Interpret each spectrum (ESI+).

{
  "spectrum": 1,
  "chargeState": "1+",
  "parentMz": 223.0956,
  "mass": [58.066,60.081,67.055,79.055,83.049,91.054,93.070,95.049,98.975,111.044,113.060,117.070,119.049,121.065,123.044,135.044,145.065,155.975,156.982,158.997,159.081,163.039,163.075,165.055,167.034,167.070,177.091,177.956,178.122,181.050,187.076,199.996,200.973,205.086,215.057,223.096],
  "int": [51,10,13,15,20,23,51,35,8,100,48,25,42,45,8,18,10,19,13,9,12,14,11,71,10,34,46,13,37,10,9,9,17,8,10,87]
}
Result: Likely formula C12H14O4 ([M+H]+, ion C12H15O4+). This scan alone may not settle the call. It comes off at 1.4 min.
Chance of each structure for C12H14O4 [M+H]+: 7% 2-(2,5-dimethyl-3-oxofuran-2-yl)-2,5-dimethylfuran-3-one, CC1=CC(=O)C(C)(C2(C)OC(C)=CC2=O)O1; 5% 2-(2,5-dioxocyclohexyl)cyclohexane-1,4-dione, O=C1CCC(=O)C(C2CC(=O)CCC2=O)C1; 88% other
Assigned peaks: 223.096: C12H15O4+ (precursor); 205.086: C12H13O3+ loss of H2O; 187.076: C12H11O2+ loss of 2 H2O; 181.050: C9H9O4+ loss of C3H6; 177.091: C11H13O2+ loss of CH2O2; 167.070: C9H11O3+ loss of C3H4O; 167.034: C8H7O4+ loss of C4H8; 165.055: C9H9O3+ loss of C3H6O; 163.075: C10H11O2+ loss of C2H4O2; 163.039: C9H7O3+ loss of C3H8O; 159.081: C11H11O+ loss of CH2O2 + H2O; 145.065: C10H9O+ loss of C2H6O3; 135.044: C8H7O2+ loss of C4H8O2; 123.044: C7H7O2+ loss of C5H8O2; 121.065: C8H9O+ loss of C4H6O3; 119.049: C8H7O+ loss of C4H8O3; 117.070: C9H9+ loss of C3H6O4; 113.060: C6H9O2+ loss of C6H6O2; 111.044: C6H7O2+ loss of C6H8O2; 95.049: C6H7O+ loss of C6H8O3; 93.070: C7H9+ loss of C5H6O4; 91.054: C7H7+ loss of C5H8O4; 83.049: C5H7O+ loss of C7H8O3; 79.055: C6H7+ loss of C6H8O4; 67.055: C5H7+ loss of C7H8O4

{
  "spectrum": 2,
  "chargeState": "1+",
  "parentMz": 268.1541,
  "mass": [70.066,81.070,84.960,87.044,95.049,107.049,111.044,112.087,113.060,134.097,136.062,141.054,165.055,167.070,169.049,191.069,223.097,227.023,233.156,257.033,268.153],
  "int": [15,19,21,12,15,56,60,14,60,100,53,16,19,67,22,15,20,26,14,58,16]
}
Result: Best ion formula, uncertain: C14H22NO4+. This scan alone may not settle the call. It comes off at 1.4 min.
Assigned peaks: 268.153: C14H22NO4+ (precursor); 223.097: C12H15O4+ loss of C2H7N; 169.049: C8H9O4+ loss of C6H13N; 167.070: C9H11O3+ loss of C5H11NO; 165.055: C9H9O3+ loss of C5H13NO; 141.054: C7H9O3+ loss of C7H13NO; 134.097: C9H12N+ loss of C5H10O4; 113.060: C6H9O2+ loss of C8H13NO2; 111.044: C6H7O2+ loss of C8H15NO2; 107.049: C7H7O+ loss of C7H15NO3; 95.049: C6H7O+ loss of C8H15NO3; 87.044: C4H7O2+ loss of C10H15NO2; 81.070: C6H9+ loss of C8H13NO4; 70.066: C4H8N+ loss of C10H14O4

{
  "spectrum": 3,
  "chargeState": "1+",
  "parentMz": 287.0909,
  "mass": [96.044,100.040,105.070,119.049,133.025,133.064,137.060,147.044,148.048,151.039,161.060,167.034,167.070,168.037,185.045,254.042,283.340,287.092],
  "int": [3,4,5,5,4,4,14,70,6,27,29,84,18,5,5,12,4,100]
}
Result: Likely Sakuranetin, COc1cc(O)c2c(c1)OC(c1ccc(O)cc1)CC2=O (C16H14O5, [M+H]+). Class: Flavonoids. It comes off at 1.4 min.
Chance of each structure for C16H14O5 [M+H]+: 78% Sakuranetin, COc1cc(O)c2c(c1)OC(c1ccc(O)cc1)CC2=O; 5% Helichrysetin, COc1cc(O)cc(O)c1C(=O)C=Cc1ccc(O)cc1; 3% COc1cc(O)cc2c1C(=O)CC(c1ccc(O)cc1)O2; 14% other
Assigned peaks: 287.092: C16H15O5+ (precursor); 185.045: C8H9O5+ loss of C8H6; 167.070: C9H11O3+ loss of C7H4O2; 167.034: C8H7O4+ loss of C8H8O; 161.060: C10H9O2+ loss of C6H6O3; 151.039: C8H7O3+ loss of C8H8O2; 147.044: C9H7O2+ loss of C7H8O3; 133.064: C9H9O+ loss of C7H6O4; 119.049: C8H7O+ loss of C8H8O4; 105.070: C8H9+ loss of C8H6O5

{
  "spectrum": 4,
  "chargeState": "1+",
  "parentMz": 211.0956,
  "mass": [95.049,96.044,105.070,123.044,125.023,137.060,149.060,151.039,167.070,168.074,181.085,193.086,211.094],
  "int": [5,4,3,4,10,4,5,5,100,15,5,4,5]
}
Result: Best ion formula, uncertain: C11H15O4+. This scan alone may not settle the call. It comes off at 1.4 min.
Assigned peaks: 211.094: C11H15O4+ (precursor); 193.086: C11H13O3+ loss of H2O; 181.085: C10H13O3+ loss of CH2O; 167.070: C9H11O3+ loss of C2H4O; 151.039: C8H7O3+ loss of C3H8O; 149.060: C9H9O2+ loss of C2H6O2; 125.023: C6H5O3+ loss of C5H10O; 123.044: C7H7O2+ loss of C4H8O2; 95.049: C6H7O+ loss of C5H8O3

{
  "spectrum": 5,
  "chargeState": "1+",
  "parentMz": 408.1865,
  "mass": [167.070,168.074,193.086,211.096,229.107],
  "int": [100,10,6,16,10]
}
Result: [M+NH4]+ of C17H26O10; a weak lead is COc1cc(CC(O)CO)cc(OC)c1OC1OC(CO)C(O)C(O)C1O or something close to it. It comes off at 1.4 min.
Chance of each structure for C17H26O10 [M+NH4]+: 53% COc1cc(CC(O)CO)cc(OC)c1OC1OC(CO)C(O)C(O)C1O; 10% Todatriol glucoside, COc1cc(CC(O)COC2OC(CO)C(O)C(O)C2O)cc(O)c1OC; 6% COc1cc(CC(O)COC2OC(CO)C(O)C(O)C2O)cc(OC)c1O; 31% other
Assigned peaks: 229.107: C11H17O5+ loss of C6H13NO5; 211.096: C11H15O4+ loss of C6H15NO6; 193.086: C11H13O3+; 167.070: C9H11O3+

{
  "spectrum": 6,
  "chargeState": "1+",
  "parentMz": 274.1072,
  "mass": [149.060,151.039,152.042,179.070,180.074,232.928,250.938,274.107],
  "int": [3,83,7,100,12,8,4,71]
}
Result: Ranked ion formulas (unconfirmed): C15H16NO4+, score 0.88. If right, neutral C15H15NO4, [M+H]+. Assuming C15H16NO4+: assigned ions: 179.070 C10H11O3+, 151.039 C8H7O3+. It comes off at 1.4 min.

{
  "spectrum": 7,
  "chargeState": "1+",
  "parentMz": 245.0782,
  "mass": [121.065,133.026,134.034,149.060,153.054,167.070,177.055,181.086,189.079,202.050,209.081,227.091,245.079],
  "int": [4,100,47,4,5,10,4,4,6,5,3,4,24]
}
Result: Best ion formula, uncertain: C12H14NaO4+. It comes off at 1.4 min.
Assigned peaks: 245.079: C12H14NaO4+ (precursor); 167.070: C9H11O3+ loss of C3H3NaO; 153.054: C8H9O3+ loss of C4H5NaO; 133.026: C6H6NaO2+ loss of C6H8O2

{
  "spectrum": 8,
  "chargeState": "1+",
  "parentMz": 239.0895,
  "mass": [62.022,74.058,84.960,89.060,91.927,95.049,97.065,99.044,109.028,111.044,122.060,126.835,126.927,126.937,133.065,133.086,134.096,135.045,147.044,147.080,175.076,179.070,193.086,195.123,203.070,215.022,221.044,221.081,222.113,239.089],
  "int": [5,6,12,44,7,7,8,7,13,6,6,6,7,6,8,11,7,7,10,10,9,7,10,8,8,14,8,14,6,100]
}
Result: Losses from the precursor: 2 H2O to 203.070, CH2O2 to 193.086. Small ions: 134.096 C9H12N+, 133.086 C6H13O3+, 111.044 C6H7O2+, 97.065 C6H9O+, 95.049 C6H7O+, 89.060 C4H9O2+. Possible markers: 133.086 (polyethylene glycol unit), 89.060 (polyethylene glycol unit). It comes off at 1.5 min.

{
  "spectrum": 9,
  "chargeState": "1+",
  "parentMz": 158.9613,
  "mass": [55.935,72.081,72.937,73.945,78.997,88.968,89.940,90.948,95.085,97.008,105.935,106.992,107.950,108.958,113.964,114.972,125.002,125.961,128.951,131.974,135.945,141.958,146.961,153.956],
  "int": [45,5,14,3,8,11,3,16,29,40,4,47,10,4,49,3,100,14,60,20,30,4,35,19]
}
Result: Likely inorganic or metal-containing ion. It comes off at 1.5 min.

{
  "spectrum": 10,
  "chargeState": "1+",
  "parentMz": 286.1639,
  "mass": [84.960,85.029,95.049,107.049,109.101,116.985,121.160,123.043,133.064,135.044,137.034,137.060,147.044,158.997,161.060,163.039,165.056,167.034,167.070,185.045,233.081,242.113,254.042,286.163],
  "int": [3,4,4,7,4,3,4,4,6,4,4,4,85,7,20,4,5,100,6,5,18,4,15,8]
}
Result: Best ion formula, uncertain: C14H24NO5+. This spectrum alone may not be enough to confirm it. Some main peaks are unassigned, so the spectrum may be mixed. It comes off at 1.5 min.

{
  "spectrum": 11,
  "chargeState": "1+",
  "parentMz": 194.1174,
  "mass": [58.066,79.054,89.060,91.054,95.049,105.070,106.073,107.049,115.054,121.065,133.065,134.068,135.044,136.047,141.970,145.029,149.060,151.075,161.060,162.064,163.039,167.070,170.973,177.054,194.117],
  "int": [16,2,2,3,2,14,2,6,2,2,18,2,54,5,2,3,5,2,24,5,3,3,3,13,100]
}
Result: Likely formula C11H15NO2 ([M+H]+, ion C11H16NO2+). It comes off at 1.5 min.
Assigned peaks: 194.117: C11H16NO2+ (precursor); 151.075: C9H11O2+ loss of C2H5N; 149.060: C9H9O2+ loss of C2H7N; 135.044: C8H7O2+ loss of C3H9N; 133.065: C9H9O+ loss of C2H7NO; 115.054: C9H7+ loss of C2H9NO2; 107.049: C7H7O+ loss of C4H9NO; 105.070: C8H9+ loss of C3H7NO2; 95.049: C6H7O+ loss of C5H9NO; 91.054: C7H7+ loss of C4H9NO2; 79.054: C6H7+ loss of C5H9NO2; 58.066: C3H8N+ loss of C8H8O2

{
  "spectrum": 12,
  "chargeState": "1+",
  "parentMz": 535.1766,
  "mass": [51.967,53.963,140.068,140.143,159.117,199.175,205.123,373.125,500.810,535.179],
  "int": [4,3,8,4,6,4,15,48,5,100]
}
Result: Best ion formula, uncertain: C24H32NaO12+. This scan alone may not settle the call. It comes off at 1.5 min.
Assigned peaks: 535.179: C24H32NaO12+ (precursor); 373.125: C18H22NaO7+ loss of C6H10O5; 205.123: C13H17O2+; 159.117: C12H15+

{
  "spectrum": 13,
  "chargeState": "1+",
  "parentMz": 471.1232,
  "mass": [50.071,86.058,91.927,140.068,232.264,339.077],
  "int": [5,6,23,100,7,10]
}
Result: Best ion formula, uncertain: C22H24NaO10+. This scan alone may not settle the call. Some main peaks are unassigned, so the spectrum may be mixed. It comes off at 1.6 min.

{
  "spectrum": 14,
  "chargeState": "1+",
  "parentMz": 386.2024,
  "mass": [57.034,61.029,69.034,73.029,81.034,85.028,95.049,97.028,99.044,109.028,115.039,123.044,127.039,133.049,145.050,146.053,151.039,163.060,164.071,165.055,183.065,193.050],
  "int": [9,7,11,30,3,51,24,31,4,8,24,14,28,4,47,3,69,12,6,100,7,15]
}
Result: Small ions: 115.039 C5H7O3+, 109.028 C6H5O2+, 97.028 C5H5O2+, 95.049 C6H7O+, 85.028 C4H5O2+, 73.029 C3H5O2+, 69.034 C4H5O+, 61.029 C2H5O2+, 57.034 C3H5O+. It comes off at 1.6 min.

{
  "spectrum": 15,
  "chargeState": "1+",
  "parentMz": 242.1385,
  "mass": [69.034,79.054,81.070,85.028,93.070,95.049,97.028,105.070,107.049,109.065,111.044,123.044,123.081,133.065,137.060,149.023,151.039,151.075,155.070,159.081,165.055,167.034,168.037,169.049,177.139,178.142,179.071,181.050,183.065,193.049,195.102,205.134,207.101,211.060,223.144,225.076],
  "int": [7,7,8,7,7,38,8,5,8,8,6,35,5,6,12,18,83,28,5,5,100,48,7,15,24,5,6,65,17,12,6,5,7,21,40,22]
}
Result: Best ion formula, uncertain: C12H20NO4+. Some main peaks are unassigned, so the spectrum may be mixed. It comes off at 1.6 min.

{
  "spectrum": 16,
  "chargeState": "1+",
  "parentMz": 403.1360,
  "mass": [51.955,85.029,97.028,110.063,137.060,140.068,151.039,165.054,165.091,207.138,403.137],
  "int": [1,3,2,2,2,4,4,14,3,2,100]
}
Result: Best ion formula, uncertain: C19H24NaO8+. This scan alone may not settle the call. It comes off at 1.6 min.
Assigned peaks: 403.137: C19H24NaO8+ (precursor); 207.138: C13H19O2+ loss of C6H5NaO6; 165.091: C10H13O2+; 165.054: C9H9O3+; 151.039: C8H7O3+; 97.028: C5H5O2+; 85.029: C4H5O2+

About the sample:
Organism: Mus musculus
Mass spectrometer: Q Exactive
Study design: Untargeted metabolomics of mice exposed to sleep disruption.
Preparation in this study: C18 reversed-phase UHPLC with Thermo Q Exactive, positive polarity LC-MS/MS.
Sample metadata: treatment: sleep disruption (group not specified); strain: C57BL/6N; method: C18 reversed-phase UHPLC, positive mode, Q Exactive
Dataset: ONR MouseStudy
Tags: Sleep disruption
MassIVE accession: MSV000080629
